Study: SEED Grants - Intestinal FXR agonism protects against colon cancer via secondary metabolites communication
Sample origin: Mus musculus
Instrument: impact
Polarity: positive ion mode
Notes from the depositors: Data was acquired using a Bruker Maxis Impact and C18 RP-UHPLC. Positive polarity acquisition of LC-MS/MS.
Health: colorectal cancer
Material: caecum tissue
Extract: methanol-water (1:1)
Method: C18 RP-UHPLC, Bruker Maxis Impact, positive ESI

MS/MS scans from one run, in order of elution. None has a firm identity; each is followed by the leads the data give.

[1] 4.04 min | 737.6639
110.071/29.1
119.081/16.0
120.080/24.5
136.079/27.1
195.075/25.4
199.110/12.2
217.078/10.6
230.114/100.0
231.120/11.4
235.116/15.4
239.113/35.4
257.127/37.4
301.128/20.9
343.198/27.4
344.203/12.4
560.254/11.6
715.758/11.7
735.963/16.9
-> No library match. No confident formula. Small ions: 119.081 C4H11N2O2+.

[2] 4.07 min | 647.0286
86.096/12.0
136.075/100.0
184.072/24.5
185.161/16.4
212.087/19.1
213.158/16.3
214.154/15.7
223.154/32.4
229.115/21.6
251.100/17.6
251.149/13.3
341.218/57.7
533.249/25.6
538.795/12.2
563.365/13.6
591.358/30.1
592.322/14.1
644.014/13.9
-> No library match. No confident formula. Small ions: 86.096 C5H12N+.

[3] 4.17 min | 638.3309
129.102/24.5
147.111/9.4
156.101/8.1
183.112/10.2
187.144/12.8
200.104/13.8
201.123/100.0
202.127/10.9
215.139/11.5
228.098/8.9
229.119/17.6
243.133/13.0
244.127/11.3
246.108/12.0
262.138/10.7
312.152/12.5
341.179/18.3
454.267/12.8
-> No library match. No confident formula. Small ions: 129.102 C6H13N2O+.

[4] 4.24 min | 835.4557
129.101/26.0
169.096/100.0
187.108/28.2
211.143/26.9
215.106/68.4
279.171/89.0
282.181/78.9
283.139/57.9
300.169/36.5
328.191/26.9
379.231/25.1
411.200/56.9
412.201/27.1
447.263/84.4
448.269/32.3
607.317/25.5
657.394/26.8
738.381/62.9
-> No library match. No confident formula.

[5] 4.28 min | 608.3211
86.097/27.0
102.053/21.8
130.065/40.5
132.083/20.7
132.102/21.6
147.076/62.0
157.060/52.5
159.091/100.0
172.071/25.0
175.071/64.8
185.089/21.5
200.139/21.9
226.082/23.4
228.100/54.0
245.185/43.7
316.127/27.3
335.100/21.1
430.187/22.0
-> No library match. No confident formula. Small ions: 147.076 C5H11N2O3+, 132.102 C6H14NO2+, 130.065 C9H8N+.

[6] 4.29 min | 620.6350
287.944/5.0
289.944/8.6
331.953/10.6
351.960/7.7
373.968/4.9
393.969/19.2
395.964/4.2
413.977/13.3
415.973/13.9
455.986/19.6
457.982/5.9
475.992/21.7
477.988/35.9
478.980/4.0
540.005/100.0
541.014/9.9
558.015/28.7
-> Reads as inorganic or metal-containing ion.

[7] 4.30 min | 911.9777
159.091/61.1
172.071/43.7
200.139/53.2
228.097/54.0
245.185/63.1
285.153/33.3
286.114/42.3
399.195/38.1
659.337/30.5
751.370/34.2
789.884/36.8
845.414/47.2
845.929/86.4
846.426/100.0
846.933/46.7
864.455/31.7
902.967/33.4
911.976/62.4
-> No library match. No confident formula.

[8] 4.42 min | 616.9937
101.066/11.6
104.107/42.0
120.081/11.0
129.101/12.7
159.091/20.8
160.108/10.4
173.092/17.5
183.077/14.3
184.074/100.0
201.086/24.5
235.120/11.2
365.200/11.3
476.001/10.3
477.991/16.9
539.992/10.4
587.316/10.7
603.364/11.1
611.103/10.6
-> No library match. No confident formula. Small ions: 160.108 C6H14N3O2+, 120.081 C8H10N+, 104.107 C5H14NO+.

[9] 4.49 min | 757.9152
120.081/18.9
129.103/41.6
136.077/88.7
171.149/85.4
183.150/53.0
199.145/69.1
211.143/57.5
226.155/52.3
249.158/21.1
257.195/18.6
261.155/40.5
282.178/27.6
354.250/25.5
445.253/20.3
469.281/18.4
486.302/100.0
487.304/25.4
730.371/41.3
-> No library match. No confident formula. Small ions: 129.103 C6H13N2O+, 120.081 C8H10N+.

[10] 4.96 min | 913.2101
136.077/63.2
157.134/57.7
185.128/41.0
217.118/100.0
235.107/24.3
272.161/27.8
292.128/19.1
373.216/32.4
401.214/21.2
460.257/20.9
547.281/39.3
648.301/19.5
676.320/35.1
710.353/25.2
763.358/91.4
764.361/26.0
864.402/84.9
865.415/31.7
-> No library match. No confident formula. Small ions: 157.134 C8H17N2O+.

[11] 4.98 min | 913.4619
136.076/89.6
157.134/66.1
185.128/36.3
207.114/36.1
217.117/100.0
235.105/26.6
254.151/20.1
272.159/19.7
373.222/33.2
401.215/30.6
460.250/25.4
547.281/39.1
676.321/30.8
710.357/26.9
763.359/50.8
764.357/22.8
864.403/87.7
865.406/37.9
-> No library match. No confident formula. Small ions: 157.134 C8H17N2O+, 136.076 C8H10NO+.

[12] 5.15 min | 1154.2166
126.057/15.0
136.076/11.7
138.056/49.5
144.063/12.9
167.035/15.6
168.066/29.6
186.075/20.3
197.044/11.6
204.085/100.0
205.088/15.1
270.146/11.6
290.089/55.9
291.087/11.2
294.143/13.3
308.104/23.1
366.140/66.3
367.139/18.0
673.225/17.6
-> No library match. No confident formula. Small ions: 168.066 C8H10NO3+, 136.076 C8H10NO+.

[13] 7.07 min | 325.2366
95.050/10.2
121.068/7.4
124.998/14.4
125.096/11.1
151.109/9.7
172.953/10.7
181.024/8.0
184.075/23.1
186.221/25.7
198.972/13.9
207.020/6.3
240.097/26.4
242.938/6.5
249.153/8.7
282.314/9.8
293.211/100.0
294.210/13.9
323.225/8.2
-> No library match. No confident formula. Precursor loses CH4O to 293.211. Small ions: 125.096 C8H13O+, 95.050 C6H7O+.

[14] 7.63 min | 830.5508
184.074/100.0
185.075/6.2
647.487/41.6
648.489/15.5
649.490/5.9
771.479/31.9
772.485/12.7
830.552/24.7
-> Best ion formula, uncertain: C42H82NNaO11P+.
Fragment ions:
771.479 = C39H73NaO11P+

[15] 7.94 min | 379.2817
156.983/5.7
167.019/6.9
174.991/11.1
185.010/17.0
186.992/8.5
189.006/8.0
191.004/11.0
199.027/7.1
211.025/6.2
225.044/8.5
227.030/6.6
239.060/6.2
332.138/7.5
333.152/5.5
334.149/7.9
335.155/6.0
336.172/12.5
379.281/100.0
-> Best ion formula, uncertain: C21H40NaO4+. Possibly formed in the source.

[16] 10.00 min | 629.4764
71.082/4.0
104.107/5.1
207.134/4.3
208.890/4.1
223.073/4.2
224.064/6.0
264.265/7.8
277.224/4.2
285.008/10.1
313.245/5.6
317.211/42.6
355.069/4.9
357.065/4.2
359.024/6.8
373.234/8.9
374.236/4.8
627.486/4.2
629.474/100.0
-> The ion is C37H66NaO6+. A better scan would help confirm this.
